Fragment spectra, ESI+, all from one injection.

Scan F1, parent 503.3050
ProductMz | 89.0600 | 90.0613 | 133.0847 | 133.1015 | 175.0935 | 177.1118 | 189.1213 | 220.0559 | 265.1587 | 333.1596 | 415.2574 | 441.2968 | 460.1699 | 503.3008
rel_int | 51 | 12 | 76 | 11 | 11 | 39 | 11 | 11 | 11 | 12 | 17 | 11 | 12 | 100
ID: [M+H]+ of C22H46O12, probably undecaethylene glycol, OCCOCCOCCOCCOCCOCCOCCOCCOCCOCCOCCO. RT 2.8 min.

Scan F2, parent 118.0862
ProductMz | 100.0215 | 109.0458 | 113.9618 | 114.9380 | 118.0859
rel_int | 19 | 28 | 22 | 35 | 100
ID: Tentative composition C5H12NO2+. RT 2.7 min.

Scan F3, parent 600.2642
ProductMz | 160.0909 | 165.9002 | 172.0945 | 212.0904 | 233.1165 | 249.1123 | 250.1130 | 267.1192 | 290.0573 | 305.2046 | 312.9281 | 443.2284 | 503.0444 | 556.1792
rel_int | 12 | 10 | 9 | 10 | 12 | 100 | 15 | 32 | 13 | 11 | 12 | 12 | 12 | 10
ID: Likely Lyoniresinol 9'-glucoside, COc1cc(C2c3c(cc(OC)c(O)c3OC)CC(CO)C2COC2OC(CO)C(O)C(O)C2O)cc(OC)c1O or a close isomer (C28H38O13, [M+NH4]+). Likely class: Lignan glycosides. Estimated probability 0.90. RT 2.8 min.
Candidates for C28H38O13 [M+NH4]+, with the chance of each: Lyoniresinol 9'-glucoside, COc1cc(C2c3c(cc(OC)c(O)c3OC)CC(CO)C2COC2OC(CO)C(O)C(O)C2O)cc(OC)c1O: 0.32; Lyoniresinol 9-glucoside, COc1cc(C2c3c(cc(OC)c(O)c3OC)CC(COC3OC(CO)C(O)C(O)C3O)C2CO)cc(OC)c1O: 0.22; COc1cc(C2c3c(cc(OC)c(OC)c3O)CC(COC3OC(CO)C(O)C(O)C3O)C2CO)cc(O)c1OC: 0.10; COc1cc(C2c3c(cc(OC)c(OC)c3O)CC(CO)C2COC2OC(CO)C(O)C(O)C2O)cc(OC)c1O: 0.06; none of these: 0.30
Peak assignments: m/z 443.2284 C22H35O9+; m/z 249.1123 C14H17O4+; m/z 233.1165 C14H17O3+; m/z 212.0904 C10H14NO4+

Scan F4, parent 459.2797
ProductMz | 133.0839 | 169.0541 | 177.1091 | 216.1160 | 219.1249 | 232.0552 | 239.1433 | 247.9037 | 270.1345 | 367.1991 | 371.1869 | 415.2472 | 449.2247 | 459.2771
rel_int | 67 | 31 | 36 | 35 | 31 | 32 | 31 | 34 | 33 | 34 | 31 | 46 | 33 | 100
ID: Composition C20H43O11+; not identified further. A better scan would help confirm this. Some main peaks are unassigned, so the spectrum may be mixed. RT 2.7 min.

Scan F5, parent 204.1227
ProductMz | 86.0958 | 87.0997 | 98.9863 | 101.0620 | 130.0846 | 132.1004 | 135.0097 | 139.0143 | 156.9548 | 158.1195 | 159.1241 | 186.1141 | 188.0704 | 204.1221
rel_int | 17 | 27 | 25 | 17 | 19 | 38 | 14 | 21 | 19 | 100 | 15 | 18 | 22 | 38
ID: Composition C9H18NO4+; not identified further. RT 2.7 min.

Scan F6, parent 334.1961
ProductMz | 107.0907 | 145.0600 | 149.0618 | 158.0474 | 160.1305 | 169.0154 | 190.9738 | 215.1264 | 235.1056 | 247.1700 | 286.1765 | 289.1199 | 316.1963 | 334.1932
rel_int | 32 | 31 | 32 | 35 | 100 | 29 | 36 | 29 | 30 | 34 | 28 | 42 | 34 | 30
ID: Composition C14H28N3O6+; not identified further. A better scan would help confirm this. RT 2.7 min.

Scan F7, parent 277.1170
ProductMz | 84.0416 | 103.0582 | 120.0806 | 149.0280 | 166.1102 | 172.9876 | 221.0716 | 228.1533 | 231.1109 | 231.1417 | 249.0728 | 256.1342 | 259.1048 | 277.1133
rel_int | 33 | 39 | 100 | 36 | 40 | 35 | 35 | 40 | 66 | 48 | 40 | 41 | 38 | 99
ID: Mass differences fit H2O to 259.1048, CH2O2 to 231.1109. Small ions: 120.0806 C8H10N+. No confident formula. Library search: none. RT 2.7 min.

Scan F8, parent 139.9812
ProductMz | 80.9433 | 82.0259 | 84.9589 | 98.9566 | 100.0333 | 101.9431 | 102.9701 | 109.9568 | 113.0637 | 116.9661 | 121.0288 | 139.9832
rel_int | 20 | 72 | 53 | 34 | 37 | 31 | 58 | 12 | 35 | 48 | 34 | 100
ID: Likely inorganic or metal-containing ion. A better scan would help confirm this. Estimated probability 0.71. RT 2.6 min.

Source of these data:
Species: Homo sapiens
MS platform: maXis
Material: skin swab, Foot
Time: week 0
Method: C18 positive ESI, maXis Q-TOF
Clinical group: healthy
Treatment: personal products before study
Project: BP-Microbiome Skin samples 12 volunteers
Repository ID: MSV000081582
